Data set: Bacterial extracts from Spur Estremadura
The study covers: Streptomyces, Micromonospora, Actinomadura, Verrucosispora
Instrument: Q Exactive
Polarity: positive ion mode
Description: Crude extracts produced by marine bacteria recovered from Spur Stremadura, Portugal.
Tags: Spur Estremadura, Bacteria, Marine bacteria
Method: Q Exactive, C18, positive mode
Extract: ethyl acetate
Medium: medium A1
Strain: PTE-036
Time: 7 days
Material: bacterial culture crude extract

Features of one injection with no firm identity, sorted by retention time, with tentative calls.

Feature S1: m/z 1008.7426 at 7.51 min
83.0862,0.05 C6H11+; 85.1018,0.17 C6H13+; 87.0446,0.20 C4H7O2+; 89.0602,1.00 C4H9O2+; 97.1016,0.06 C7H13+; 111.1171,0.04 C8H15+; 117.0913,0.11 C6H13O2+; 131.0704,0.05 C6H11O3+; 133.0860,0.48 C6H13O3+; 175.0967,0.03; 177.1121,0.13 C8H17O4+
Assignment: Tentatively CCCCCCCCCCCCCCCCOCCOCCOCCOCCOCCOCCOCCOCCOCCOCCOCCOCCOCCOCCOCCOCCOCCO or a related isomer (C50H102O18, [M+NH4]+).
Candidates for C50H102O18 [M+NH4]+, with the chance of each: CCCCCCCCCCCCCCCCOCCOCCOCCOCCOCCOCCOCCOCCOCCOCCOCCOCCOCCOCCOCCOCCOCCO (0.56) | something else (0.44)

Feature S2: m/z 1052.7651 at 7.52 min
83.0862,0.05 C6H11+; 85.1018,0.17 C6H13+; 87.0445,0.20 C4H7O2+; 89.0602,1.00 C4H9O2+; 97.1018,0.06 C7H13+; 111.1174,0.04; 117.0912,0.13 C6H13O2+; 131.0701,0.04 C6H11O3+; 133.0860,0.50 C6H13O3+; 177.1120,0.14 C8H17O4+
Assignment: Tentatively CCCCCCCCCCCCCCCCOCCOCCOCCOCCOCCOCCOCCOCCOCCOCCOCCOCCOCCOCCOCCOCCOCCOCCO or a related isomer (C52H106O19, [M+NH4]+). Likely class: Organooxygen compounds.
Candidates for C52H106O19 [M+NH4]+, with the chance of each: CCCCCCCCCCCCCCCCOCCOCCOCCOCCOCCOCCOCCOCCOCCOCCOCCOCCOCCOCCOCCOCCOCCOCCO (0.68) | something else (0.32)

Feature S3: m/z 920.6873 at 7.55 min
83.0861,0.05 C6H11+; 85.1017,0.16 C6H13+; 87.0446,0.16 C4H7O2+; 89.0602,1.00 C4H9O2+; 97.1016,0.06 C7H13+; 111.1170,0.03; 117.0911,0.10 C6H13O2+; 131.0703,0.04 C6H11O3+; 133.0859,0.49 C6H13O3+; 177.1120,0.16 C8H17O4+; 313.3100,0.03
Assignment: Tentatively CCCCCCCCCCCCCCCCOCCOCCOCCOCCOCCOCCOCCOCCOCCOCCOCCOCCOCCOCCOCCO or a related isomer (C46H94O16, [M+NH4]+). Likely class: Organooxygen compounds.
Candidates for C46H94O16 [M+NH4]+, with the chance of each: CCCCCCCCCCCCCCCCOCCOCCOCCOCCOCCOCCOCCOCCOCCOCCOCCOCCOCCOCCOCCO (0.37) | something else (0.63)

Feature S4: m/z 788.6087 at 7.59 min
83.0861,0.05 C6H11+; 85.1017,0.17 C6H13+; 87.0446,0.11 C4H7O2+; 89.0602,1.00 C4H9O2+; 97.1016,0.08 C7H13+; 111.1171,0.04 C8H15+; 117.0912,0.10 C6H13O2+; 131.0704,0.03; 133.0859,0.54 C6H13O3+; 177.1120,0.18 C8H17O4+; 221.1384,0.03; 313.3096,0.05 C20H41O2+; 771.5810,0.03; 788.6095,0.04 C40H86NO13+ (precursor)
Assignment: Tentatively CCCCCCCCCCCCCCCCOCCOCCOCCOCCOCCOCCOCCOCCOCCOCCOCCOCCO or a related isomer (C40H82O13, [M+NH4]+). Likely class: Organooxygen compounds.
Candidates for C40H82O13 [M+NH4]+, with the chance of each: CCCCCCCCCCCCCCCCOCCOCCOCCOCCOCCOCCOCCOCCOCCOCCOCCOCCO (0.38) | CCCCCCCCC(CCCCCC)COCCOCCOCCOCCOCCOCCOCCOCCOCCOCCOCCOCCO (0.05) | CCCCCCCCCCCCC(CC)COCCOCCOCCOCCOCCOCCOCCOCCOCCOCCOCCOCCO (0.04) | something else (0.53)

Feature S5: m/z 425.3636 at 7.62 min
79.0547,0.04; 81.0704,0.52 C6H9+; 85.1017,0.35 C6H13+ from *CCCC(C)C; 91.0547,0.18 C7H7+; 93.0706,0.03; 95.0858,0.06 C7H11+; 105.0701,0.06 C8H9+; 107.0859,0.05 C8H11+; 109.0651,0.28 C7H9O+; 109.1016,0.08 C8H13+; 117.0701,0.10 C9H9+; 119.0858,0.03; 127.0754,0.22 C7H11O2+; 127.1486,0.03; 129.0704,0.05 C10H9+; 131.0853,0.03; 135.1169,0.04; 143.0856,0.03; 147.1167,0.05 C11H15+; 149.1326,0.03; 155.0702,1.00 C8H11O3+; 161.1320,0.03; 167.0851,0.03; 173.0808,0.03; 281.1532,0.04; 309.1848,0.04; 335.2377,0.03; 361.2893,0.05; 389.2829,0.06; 407.2945,0.12
Assignment: [M+H]+ of C26H48O4, probably DINCH, CC(C)CCCCCCOC(=O)C1CCCCC1C(=O)OCCCCCCC(C)C. Likely class: Fatty Acyls.
Candidates for C26H48O4 [M+H]+, with the chance of each: DINCH, CC(C)CCCCCCOC(=O)C1CCCCC1C(=O)OCCCCCCC(C)C (0.77) | dinonyl cyclohexane-1,2-dicarboxylate, CCCCCCCCCOC(=O)C1CCCCC1C(=O)OCCCCCCCCC (0.04) | something else (0.19)

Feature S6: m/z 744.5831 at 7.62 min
83.0861,0.05 C6H11+; 85.1017,0.17 C6H13+; 87.0446,0.10 C4H7O2+; 89.0602,1.00 C4H9O2+; 97.1016,0.08 C7H13+; 111.1172,0.04; 117.0912,0.08 C6H13O2+; 131.0703,0.03; 133.0860,0.53 C6H13O3+; 177.1121,0.18 C8H17O4+; 313.3101,0.05 C20H41O2+; 357.3361,0.03; 727.5559,0.04; 744.5836,0.04 C38H82NO12+ (precursor)
Assignment: Tentatively CCCCCCCCCCCCCCCCOCCOCCOCCOCCOCCOCCOCCOCCOCCOCCOCCO or a related isomer (C38H78O12, [M+NH4]+). Likely class: Organooxygen compounds.
Candidates for C38H78O12 [M+NH4]+, with the chance of each: CCCCCCCCCCCCCCCCOCCOCCOCCOCCOCCOCCOCCOCCOCCOCCOCCO (0.63) | something else (0.37)

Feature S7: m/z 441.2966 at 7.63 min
81.0704,0.17 C6H9+; 83.0862,0.04 C6H11+; 83.9356,0.04; 91.0549,0.05 C7H7+; 93.0703,0.05 C7H9+; 95.0858,0.08 C7H11+; 107.0858,0.07 C8H11+; 109.1015,0.13 C8H13+; 110.1046,0.06; 117.0700,0.06 C9H9+; 121.1003,0.06 C9H13+; 123.1170,0.34 C9H15+; 124.1205,0.13; 129.0700,0.08 C10H9+; 133.1012,0.04 C10H13+; 151.1121,0.05 C10H15O+; 153.0901,0.04; 160.0757,0.04; 169.1228,0.08 C10H17O2+; 181.0855,0.08 C10H13O3+; 199.0961,0.05 C10H15O4+; 242.1623,0.05; 315.1557,0.07; 396.2607,0.11; 424.2925,0.34; 429.6623,0.04; 441.2965,1.00 C26H42NaO4+ (precursor)
Assignment: Best ion formula, uncertain: C26H42NaO4+. Likely class: Benzene and substituted derivatives. Another ion of the same compound would help confirm this.

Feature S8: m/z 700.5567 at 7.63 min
83.0861,0.05 C6H11+; 85.1017,0.17 C6H13+; 87.0445,0.08 C4H7O2+; 89.0602,1.00 C4H9O2+; 97.1016,0.07 C7H13+; 111.1171,0.04 C8H15+; 117.0912,0.08 C6H13O2+; 133.0859,0.54 C6H13O3+; 177.1120,0.18 C8H17O4+; 221.1382,0.03; 313.3094,0.05 C20H41O2+; 357.3361,0.03; 683.5290,0.06 C36H75O11+; 700.5567,0.04 C36H78NO11+ (precursor)
Assignment: Tentatively CCCCCCCCCCCCCCCCOCCOCCOCCOCCOCCOCCOCCOCCOCCOCCO or a related isomer (C36H74O11, [M+NH4]+). Likely class: Organooxygen compounds.
Candidates for C36H74O11 [M+NH4]+, with the chance of each: CCCCCCCCCCCCCCCCOCCOCCOCCOCCOCCOCCOCCOCCOCCOCCO (0.51) | something else (0.49)

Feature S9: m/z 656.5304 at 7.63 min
83.0861,0.05 C6H11+; 85.1017,0.16 C6H13+; 87.0446,0.06 C4H7O2+; 89.0602,1.00; 97.1016,0.07 C7H13+; 111.1172,0.04; 117.0912,0.08 C6H13O2+; 133.0860,0.56; 177.1120,0.18; 221.1384,0.03; 313.3099,0.06 C20H41O2+; 357.3362,0.03; 415.2537,0.03; 639.5040,0.08 C34H71O10+; 656.5301,0.03 C34H74NO10+ (precursor)
Assignment: Tentatively CCCCCCCCCCCCCCCCOCCOCCOCCOCCOCCOCCOCCOCCOCCO or a related isomer (C34H70O10, [M+NH4]+). Likely class: Organooxygen compounds.
Candidates for C34H70O10 [M+NH4]+, with the chance of each: CCCCCCCCCCCCCCCCOCCOCCOCCOCCOCCOCCOCCOCCOCCO (0.67) | something else (0.33)

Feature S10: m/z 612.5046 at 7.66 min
83.0861,0.05 C6H11+; 85.1017,0.17 C6H13+; 87.0445,0.05 C4H7O2+; 89.0602,1.00; 97.1016,0.07 C7H13+; 111.1171,0.05 C8H15+; 117.0912,0.06 C6H13O2+; 133.0859,0.55; 177.1120,0.18; 221.1382,0.03; 313.3097,0.06 C20H41O2+; 357.3365,0.03; 371.2274,0.06 C16H35O9+; 595.4775,0.11 C32H67O9+; 612.5051,0.03 C32H70NO9+ (precursor)
Assignment: Tentatively CCCCCCCCCCCCCCCCOCCOCCOCCOCCOCCOCCOCCOCCO or a related isomer (C32H66O9, [M+NH4]+). Likely class: Organooxygen compounds.
Candidates for C32H66O9 [M+NH4]+, with the chance of each: CCCCCCCCCCCCCCCCOCCOCCOCCOCCOCCOCCOCCOCCO (0.54) | something else (0.46)

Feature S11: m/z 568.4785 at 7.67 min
83.0861,0.05 C6H11+; 85.1018,0.18 C6H13+; 87.0446,0.04 C4H7O2+; 89.0602,1.00; 97.1016,0.08 C7H13+; 111.1172,0.04 C8H15+; 117.0912,0.05 C6H13O2+; 133.0860,0.56; 177.1121,0.16; 221.1380,0.03; 313.3102,0.05; 327.2011,0.08 C14H31O8+; 357.3359,0.03; 551.4520,0.13 C30H63O8+
Assignment: Tentatively CCCCCCCCCCCCCCCCOCCOCCOCCOCCOCCOCCOCCO or a related isomer (C30H62O8, [M+NH4]+). Likely class: Organooxygen compounds.
Candidates for C30H62O8 [M+NH4]+, with the chance of each: CCCCCCCCCCCCCCCCOCCOCCOCCOCCOCCOCCOCCO (0.70) | something else (0.30)

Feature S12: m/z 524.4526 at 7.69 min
83.0861,0.05 C6H11+; 85.1017,0.17 C6H13+; 89.0602,1.00; 97.1016,0.06 C7H13+; 111.1171,0.03; 117.0912,0.03; 133.0860,0.52; 177.1121,0.16; 283.1750,0.15 C12H27O7+; 313.3098,0.06; 507.4254,0.22 C28H59O7+
Assignment: Tentatively CCCCCCCCCCCCCCCCOCCOCCOCCOCCOCCOCCO or a related isomer (C28H58O7, [M+NH4]+). Likely class: Organooxygen compounds.
Candidates for C28H58O7 [M+NH4]+, with the chance of each: CCCCCCCCCCCCCCCCOCCOCCOCCOCCOCCOCCO (0.57) | something else (0.43)

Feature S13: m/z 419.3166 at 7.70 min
85.1018,0.37 C6H13+; 89.0602,0.19; 121.0649,0.04; 133.0860,0.07; 149.0234,1.00 C8H5O3+; 167.0339,0.04 C8H7O4+; 195.1227,0.04
Assignment: Likely Diisononyl phthalate, CC(C)CCCCCCOC(=O)c1ccccc1C(=O)OCCCCCCC(C)C or a close isomer (C26H42O4, [M+H]+). Likely class: Benzene and substituted derivatives.
Candidates for C26H42O4 [M+H]+, with the chance of each: Diisononyl phthalate, CC(C)CCCCCCOC(=O)c1ccccc1C(=O)OCCCCCCC(C)C (0.31) | Bis(3,5,5-trimethylhexyl) phthalate, CC(CCOC(=O)c1ccccc1C(=O)OCCC(C)CC(C)(C)C)CC(C)(C)C (0.04) | something else (0.65)

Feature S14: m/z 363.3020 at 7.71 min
90.9772,0.20; 121.0762,1.00 C7H9N2+; 135.0917,0.32 C8H11N2+; 139.0866,0.39 C7H11N2O+; 153.1023,0.06 C8H13N2O+; 158.9641,0.12; 226.9515,0.03; 363.3036,0.34 C22H39N2O2+ (precursor)
Assignment: Ion C22H39N2O2+, likely [M+H]+ of C22H38N2O2; structure open.

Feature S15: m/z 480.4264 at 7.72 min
83.0861,0.04; 85.1017,0.18 C6H13+; 89.0602,1.00; 97.1016,0.06 C7H13+; 111.1172,0.03; 133.0860,0.55; 151.0965,0.04 C6H15O4+; 177.1121,0.11; 239.1488,0.21 C10H23O6+; 313.3097,0.04; 463.3992,0.30 C26H55O6+
Assignment: Tentatively 2-[2-[2-[2-(2-hexadecoxyethoxy)ethoxy]ethoxy]ethoxy]ethanol, CCCCCCCCCCCCCCCCOCCOCCOCCOCCOCCO or a related isomer (C26H54O6, [M+NH4]+). Likely class: Organooxygen compounds.
Candidates for C26H54O6 [M+NH4]+, with the chance of each: 2-[2-[2-[2-(2-hexadecoxyethoxy)ethoxy]ethoxy]ethoxy]ethanol, CCCCCCCCCCCCCCCCOCCOCCOCCOCCOCCO (0.69) | something else (0.31)
